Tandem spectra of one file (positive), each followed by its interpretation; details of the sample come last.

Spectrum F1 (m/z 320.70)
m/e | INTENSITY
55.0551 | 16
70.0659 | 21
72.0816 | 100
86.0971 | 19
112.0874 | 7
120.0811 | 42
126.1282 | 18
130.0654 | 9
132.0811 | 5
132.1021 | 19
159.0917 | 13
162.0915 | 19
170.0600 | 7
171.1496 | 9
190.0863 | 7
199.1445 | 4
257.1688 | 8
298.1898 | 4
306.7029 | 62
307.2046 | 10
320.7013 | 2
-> No formula scored well. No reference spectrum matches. tR 181 s.

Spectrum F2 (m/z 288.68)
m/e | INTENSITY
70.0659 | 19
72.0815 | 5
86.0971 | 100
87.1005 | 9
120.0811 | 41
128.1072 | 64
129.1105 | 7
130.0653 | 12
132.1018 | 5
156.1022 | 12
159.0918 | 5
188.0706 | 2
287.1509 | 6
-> No formula scored well. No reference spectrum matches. tR 171 s.

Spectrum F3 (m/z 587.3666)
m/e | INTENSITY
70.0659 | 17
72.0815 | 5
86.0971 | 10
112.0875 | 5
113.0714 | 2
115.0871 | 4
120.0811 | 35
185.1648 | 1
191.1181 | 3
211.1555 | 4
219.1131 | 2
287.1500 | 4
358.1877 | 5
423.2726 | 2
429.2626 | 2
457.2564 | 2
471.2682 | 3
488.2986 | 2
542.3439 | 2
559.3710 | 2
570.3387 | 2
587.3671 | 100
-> No formula scored well. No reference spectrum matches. tR 176 s.

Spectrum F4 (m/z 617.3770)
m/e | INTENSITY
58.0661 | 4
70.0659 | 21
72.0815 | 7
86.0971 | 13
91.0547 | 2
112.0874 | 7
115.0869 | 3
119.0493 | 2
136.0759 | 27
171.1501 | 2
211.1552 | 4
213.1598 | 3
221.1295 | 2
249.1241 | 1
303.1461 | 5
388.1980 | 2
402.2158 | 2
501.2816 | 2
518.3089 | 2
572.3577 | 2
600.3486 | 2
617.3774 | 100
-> No formula scored well. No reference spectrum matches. tR 172 s.

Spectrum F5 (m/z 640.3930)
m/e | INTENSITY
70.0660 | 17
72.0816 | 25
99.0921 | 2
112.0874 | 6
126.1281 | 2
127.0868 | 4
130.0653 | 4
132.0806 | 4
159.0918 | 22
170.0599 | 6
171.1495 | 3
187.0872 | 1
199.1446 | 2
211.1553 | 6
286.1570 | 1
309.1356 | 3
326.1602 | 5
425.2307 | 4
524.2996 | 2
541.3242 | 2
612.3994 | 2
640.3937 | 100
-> No formula scored well. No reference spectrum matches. tR 182 s.

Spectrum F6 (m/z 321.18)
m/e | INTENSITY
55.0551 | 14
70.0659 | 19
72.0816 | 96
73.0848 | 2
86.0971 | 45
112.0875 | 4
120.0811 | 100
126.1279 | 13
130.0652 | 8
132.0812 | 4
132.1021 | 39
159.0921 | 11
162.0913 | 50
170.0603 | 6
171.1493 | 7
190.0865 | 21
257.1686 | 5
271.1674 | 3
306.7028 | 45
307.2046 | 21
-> No formula scored well. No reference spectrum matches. tR 181 s.

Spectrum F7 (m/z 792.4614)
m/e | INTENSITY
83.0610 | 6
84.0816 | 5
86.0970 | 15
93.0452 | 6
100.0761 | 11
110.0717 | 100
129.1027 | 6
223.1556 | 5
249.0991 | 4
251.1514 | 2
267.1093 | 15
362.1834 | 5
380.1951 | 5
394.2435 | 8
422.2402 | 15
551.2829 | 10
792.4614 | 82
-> No formula scored well. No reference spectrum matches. tR 171 s.

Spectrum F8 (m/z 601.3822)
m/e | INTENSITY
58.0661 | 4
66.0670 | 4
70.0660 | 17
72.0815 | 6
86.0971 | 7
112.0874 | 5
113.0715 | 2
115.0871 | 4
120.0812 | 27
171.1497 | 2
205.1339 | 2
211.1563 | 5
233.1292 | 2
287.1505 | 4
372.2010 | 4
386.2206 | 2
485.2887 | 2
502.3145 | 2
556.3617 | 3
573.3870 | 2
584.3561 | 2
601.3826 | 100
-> No formula scored well. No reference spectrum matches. tR 187 s.

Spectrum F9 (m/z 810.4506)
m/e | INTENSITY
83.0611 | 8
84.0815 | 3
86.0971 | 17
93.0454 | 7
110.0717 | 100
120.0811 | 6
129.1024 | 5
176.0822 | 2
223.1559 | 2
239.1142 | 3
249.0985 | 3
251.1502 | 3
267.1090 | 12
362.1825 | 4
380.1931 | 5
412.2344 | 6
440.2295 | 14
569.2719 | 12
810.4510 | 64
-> No formula scored well. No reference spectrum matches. tR 186 s.

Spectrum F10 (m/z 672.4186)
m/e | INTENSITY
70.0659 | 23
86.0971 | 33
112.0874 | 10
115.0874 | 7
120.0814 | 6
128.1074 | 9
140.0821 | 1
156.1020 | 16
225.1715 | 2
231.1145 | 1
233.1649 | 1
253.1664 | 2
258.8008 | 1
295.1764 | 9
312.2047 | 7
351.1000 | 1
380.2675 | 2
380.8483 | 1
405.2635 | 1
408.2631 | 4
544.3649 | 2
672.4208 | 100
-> No formula scored well. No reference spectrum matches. tR 183 s.

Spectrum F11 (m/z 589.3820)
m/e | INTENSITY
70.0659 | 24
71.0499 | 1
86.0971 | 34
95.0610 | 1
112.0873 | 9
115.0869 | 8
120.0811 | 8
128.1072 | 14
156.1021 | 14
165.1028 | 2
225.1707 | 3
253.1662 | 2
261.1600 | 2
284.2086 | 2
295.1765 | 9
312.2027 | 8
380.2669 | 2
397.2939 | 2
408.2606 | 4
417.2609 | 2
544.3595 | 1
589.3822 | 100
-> No formula scored well. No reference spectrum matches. tR 180 s.

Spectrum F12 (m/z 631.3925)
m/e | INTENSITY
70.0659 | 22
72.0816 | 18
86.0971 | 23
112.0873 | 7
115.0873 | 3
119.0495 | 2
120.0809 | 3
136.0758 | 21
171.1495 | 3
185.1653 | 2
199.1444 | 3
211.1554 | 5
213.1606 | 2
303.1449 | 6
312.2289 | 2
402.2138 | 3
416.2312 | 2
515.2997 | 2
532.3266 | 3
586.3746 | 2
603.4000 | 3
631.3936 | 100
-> No formula scored well. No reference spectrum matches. tR 176 s.

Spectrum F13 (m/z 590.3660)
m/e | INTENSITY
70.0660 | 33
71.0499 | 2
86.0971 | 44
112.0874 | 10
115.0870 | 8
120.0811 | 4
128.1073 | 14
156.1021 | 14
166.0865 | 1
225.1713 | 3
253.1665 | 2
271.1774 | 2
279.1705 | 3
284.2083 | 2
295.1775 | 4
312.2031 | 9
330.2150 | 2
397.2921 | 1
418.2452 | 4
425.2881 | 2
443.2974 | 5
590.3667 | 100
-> No formula scored well. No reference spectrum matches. tR 186 s.

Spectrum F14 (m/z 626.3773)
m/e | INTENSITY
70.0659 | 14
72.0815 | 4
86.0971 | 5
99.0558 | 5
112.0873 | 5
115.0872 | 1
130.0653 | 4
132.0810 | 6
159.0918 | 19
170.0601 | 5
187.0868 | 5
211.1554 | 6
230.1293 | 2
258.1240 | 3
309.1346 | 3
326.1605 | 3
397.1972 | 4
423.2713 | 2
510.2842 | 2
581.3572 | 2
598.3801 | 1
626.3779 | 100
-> No formula scored well. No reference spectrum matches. tR 181 s.

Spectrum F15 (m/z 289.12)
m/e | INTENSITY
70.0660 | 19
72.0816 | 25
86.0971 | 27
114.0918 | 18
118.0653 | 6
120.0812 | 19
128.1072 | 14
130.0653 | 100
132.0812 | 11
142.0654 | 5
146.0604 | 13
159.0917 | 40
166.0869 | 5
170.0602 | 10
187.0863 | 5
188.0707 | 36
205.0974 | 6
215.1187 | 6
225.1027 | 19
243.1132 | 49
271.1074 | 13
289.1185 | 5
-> No formula scored well. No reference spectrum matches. tR 175 s.

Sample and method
Species: Mortierella alpina
MS platform: Q Exactive Plus
Preparation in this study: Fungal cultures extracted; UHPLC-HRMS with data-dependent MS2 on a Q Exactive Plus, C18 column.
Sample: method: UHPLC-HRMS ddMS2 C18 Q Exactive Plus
Data set: environmental fungi dataset 01
Keywords: fungi, specialized metabolism, environmental strains
